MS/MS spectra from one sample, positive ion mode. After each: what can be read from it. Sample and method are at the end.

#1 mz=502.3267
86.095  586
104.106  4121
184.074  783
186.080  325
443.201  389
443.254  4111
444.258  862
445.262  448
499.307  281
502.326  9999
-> C24H50NNaO6P+; most likely C24H50NO6P as [M+Na]+. No structure assigned. Retention time: 7.6 min.

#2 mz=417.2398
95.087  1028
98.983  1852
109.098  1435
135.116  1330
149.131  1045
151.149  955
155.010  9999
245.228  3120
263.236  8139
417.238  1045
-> Tentative composition C21H38O6P+. Retention time: 7.6 min.
Fragment ions: 135.116 C10H15+; 149.131 C11H17+; 155.010 C3H8O5P+; 263.236 C18H31O+ (C3H7O5P lost); 417.238 C21H38O6P+ precursor
Ranked candidates for C21H37O6P [M+H]+: CPA(18:2(9Z,12Z)/0:0), CCCCCC=CCC=CCCCCCCCC(=O)OCC1COP(=O)(O)O1, p=0.24; none of these, p=0.76

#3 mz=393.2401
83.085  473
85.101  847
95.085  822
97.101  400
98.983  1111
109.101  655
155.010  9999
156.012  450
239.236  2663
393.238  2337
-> Tentative composition C19H38O6P+. Retention time: 8.0 min.
Fragment ions: 83.085 C6H11+; 85.101 C6H13+; 95.085 C7H11+; 97.101 C7H13+; 98.983 H4O4P+; 109.101 C8H13+; 155.010 C3H8O5P+; 239.236 C16H31O+ (C3H7O5P lost); 393.238 C19H38O6P+ precursor
Ranked candidates for C19H37O6P [M+H]+: CPA(16:0/0:0), CCCCCCCCCCCCCCCC(=O)OCC1COP(=O)(O)O1, p=0.44; none of these, p=0.56

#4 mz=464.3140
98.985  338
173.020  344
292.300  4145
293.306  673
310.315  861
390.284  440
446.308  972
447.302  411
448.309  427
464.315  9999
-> Composition C23H47NO6P+; not identified further. Retention time: 7.7 min.

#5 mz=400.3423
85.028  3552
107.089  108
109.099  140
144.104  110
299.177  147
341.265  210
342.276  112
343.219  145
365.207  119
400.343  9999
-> Composition C23H46NO4+; not identified further. A better scan would help confirm this. Retention time: 7.7 min.
Fragment ions: 85.028 C4H5O2+; 400.343 C23H46NO4+ precursor

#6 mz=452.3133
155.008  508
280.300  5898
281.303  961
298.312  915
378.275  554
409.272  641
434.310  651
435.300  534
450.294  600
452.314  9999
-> Composition C22H47NO6P+; not identified further. Retention time: 7.9 min.

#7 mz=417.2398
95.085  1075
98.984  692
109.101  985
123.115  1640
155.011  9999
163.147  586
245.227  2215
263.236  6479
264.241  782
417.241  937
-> Tentative composition C21H38O6P+. Retention time: 7.7 min.
Fragment ions: 95.085 C7H11+; 98.984 H4O4P+; 109.101 C8H13+; 155.011 C3H8O5P+; 163.147 C12H19+; 263.236 C18H31O+ (C3H7O5P lost); 417.241 C21H38O6P+ precursor
Ranked candidates for C21H37O6P [M+H]+: CPA(18:2(9Z,12Z)/0:0), CCCCCC=CCC=CCCCCCCCC(=O)OCC1COP(=O)(O)O1, p=0.24; none of these, p=0.76

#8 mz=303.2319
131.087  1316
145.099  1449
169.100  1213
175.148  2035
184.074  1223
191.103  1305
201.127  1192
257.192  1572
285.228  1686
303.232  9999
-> Unknown. Retention time: 7.6 min.

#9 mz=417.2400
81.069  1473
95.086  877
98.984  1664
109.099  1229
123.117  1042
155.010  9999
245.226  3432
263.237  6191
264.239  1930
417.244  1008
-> Tentative composition C21H38O6P+. A better scan would help confirm this. Retention time: 7.6 min.
Fragment ions: 81.069 C6H9+; 95.086 C7H11+; 98.984 H4O4P+; 155.010 C3H8O5P+; 245.226 C18H29+ (C3H9O6P lost); 263.237 C18H31O+ (C3H7O5P lost)

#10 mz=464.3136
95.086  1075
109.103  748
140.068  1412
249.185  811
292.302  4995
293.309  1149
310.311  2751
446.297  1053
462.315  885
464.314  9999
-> Tentative composition C23H47NO6P+. Retention time: 7.9 min.

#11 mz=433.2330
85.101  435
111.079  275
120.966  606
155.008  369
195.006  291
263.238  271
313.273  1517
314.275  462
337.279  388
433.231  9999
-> Tentative composition C19H39NaO7P+. A better scan would help confirm this. Retention time: 8.0 min.

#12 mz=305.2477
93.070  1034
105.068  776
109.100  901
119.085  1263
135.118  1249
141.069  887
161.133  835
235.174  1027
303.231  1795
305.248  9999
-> Composition C20H33O2+; not identified further. Retention time: 7.9 min.

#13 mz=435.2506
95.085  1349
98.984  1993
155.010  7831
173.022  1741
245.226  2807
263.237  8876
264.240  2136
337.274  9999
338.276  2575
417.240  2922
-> Composition C21H40O7P+; not identified further. Retention time: 7.6 min.

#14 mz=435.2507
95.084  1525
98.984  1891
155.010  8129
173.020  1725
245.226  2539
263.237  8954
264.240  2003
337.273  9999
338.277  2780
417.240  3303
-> A weak lead: LPA 18:2, C21H39O7P, [M+H]+. Retention time: 7.6 min.
Fragment ions: 95.084 C7H11+; 98.984 H4O4P+; 155.010 C3H8O5P+; 173.020 C3H10O6P+; 245.226 C18H29+ (C3H11O7P lost); 337.273 C21H37O3+ (H3PO4 lost)

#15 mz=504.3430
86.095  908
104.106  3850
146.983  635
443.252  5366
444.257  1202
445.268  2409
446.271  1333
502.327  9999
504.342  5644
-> Composition C24H52NNaO6P+; not identified further. Retention time: 7.5 min.

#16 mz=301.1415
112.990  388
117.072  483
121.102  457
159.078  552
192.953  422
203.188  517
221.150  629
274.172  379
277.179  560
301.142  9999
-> No confident match or formula. Retention time: 7.9 min.

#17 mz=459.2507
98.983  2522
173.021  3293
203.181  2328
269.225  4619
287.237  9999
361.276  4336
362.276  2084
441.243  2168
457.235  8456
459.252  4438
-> A weak lead: LPA 20:4, C23H39O7P, [M+H]+. Retention time: 7.7 min.
Fragment ions: 98.983 H4O4P+; 173.021 C3H10O6P+; 269.225 C20H29+ (C3H11O7P lost); 287.237 C20H31O+ (C3H9O6P lost); 459.252 C23H40O7P+ precursor

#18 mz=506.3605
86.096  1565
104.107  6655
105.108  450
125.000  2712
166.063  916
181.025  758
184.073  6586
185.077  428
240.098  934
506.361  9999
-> A weak lead: LPC O-18:2, C26H52NO6P, [M+H]+. Retention time: 7.8 min.
Fragment ions: 86.096 C5H12N+; 104.107 C5H14NO+; 125.000 C2H6O4P+; 181.025 C5H10O5P+; 184.073 C5H15NO4P+; 506.361 C26H53NO6P+ precursor

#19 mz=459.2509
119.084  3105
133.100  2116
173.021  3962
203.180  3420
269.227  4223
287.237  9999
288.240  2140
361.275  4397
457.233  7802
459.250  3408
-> Composition C23H40O7P+; not identified further. Retention time: 7.7 min.

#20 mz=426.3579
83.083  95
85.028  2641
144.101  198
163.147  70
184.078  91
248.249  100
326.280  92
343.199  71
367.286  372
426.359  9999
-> Composition C25H48NO4+; not identified further. A better scan would help confirm this. Retention time: 7.9 min.
Fragment ions: 85.028 C4H5O2+; 144.101 C7H14NO2+; 426.359 C25H48NO4+ precursor

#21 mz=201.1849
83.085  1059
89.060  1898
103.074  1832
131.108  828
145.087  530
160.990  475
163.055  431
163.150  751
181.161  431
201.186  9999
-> By mass alone: 103.074 C5H11O2+, 89.060 C4H9O2+, 83.085 C6H11+. Possible markers: 89.060 (polyethylene glycol unit). Tentative formulas, best first: C12H25O2+ (30% of fragment height). Retention time: 7.9 min.

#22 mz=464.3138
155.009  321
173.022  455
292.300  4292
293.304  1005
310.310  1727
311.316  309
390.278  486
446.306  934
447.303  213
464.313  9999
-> Composition C23H47NO6P+; not identified further. Retention time: 7.7 min.

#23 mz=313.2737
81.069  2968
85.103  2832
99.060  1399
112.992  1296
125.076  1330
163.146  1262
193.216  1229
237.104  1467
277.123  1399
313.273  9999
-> Tentative composition C19H37O3+. Much of the strong signal is not assigned to this ion. Retention time: 7.9 min.

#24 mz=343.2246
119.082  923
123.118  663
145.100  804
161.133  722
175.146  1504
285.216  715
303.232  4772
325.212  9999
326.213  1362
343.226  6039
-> Losses from the precursor: H2O to 325.212. Tentative formulas, best first: C20H32NaO3+ (40% of fragment height). Retention time: 7.8 min.

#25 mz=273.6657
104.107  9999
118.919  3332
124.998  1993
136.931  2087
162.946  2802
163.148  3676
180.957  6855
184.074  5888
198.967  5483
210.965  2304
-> Reads as inorganic or metal-containing ion. A better scan would help confirm this. Retention time: 7.8 min.

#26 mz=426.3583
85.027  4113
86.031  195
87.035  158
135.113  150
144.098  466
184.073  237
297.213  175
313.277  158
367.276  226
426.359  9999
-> A weak lead: CAR 18:1, C25H48NO4, [M]+. A better scan would help confirm this. Retention time: 7.9 min.
Fragment ions: 85.027 C4H5O2+; 426.359 C25H48NO4+ precursor

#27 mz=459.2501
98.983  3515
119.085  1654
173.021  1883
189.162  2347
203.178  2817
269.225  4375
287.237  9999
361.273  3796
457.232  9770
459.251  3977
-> Composition C23H40O7P+; not identified further. Retention time: 7.6 min.
Fragment ions: 98.983 H4O4P+; 119.085 C9H11+; 173.021 C3H10O6P+; 189.162 C14H21+; 203.178 C15H23+; 269.225 C20H29+ (C3H11O7P lost); 361.273 C23H37O3+ (H3PO4 lost); 459.251 C23H40O7P+ precursor

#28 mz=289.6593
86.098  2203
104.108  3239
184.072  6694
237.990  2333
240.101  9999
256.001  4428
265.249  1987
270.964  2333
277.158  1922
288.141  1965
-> Unassigned. Retention time: 7.5 min.

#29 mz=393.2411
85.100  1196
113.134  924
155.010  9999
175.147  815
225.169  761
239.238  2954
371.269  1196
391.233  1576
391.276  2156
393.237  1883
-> Tentative composition C19H38O6P+. A better scan would help confirm this. Retention time: 7.9 min.
Fragment ions: 85.100 C6H13+; 155.010 C3H8O5P+; 175.147 C13H19+; 393.237 C19H38O6P+ precursor
Ranked candidates for C19H37O6P [M+H]+: CPA(16:0/0:0), CCCCCCCCCCCCCCCC(=O)OCC1COP(=O)(O)O1, p=0.32; none of these, p=0.68

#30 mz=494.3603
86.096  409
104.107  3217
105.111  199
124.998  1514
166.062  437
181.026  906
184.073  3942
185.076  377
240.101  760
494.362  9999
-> By mass alone: 104.107 C5H14NO+, 86.096 C5H12N+. Possible markers: 104.107 (choline). Retention time: 7.9 min.

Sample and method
Organism: Homo sapiens
MS platform: maXis 4G
Preparation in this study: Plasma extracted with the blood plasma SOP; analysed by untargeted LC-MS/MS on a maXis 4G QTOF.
Material: blood plasma
Clinical group: healthy
Title: Nobel twin study blood plasma
Tags: blood, serum, twins, NAFLD, Cirrhosis
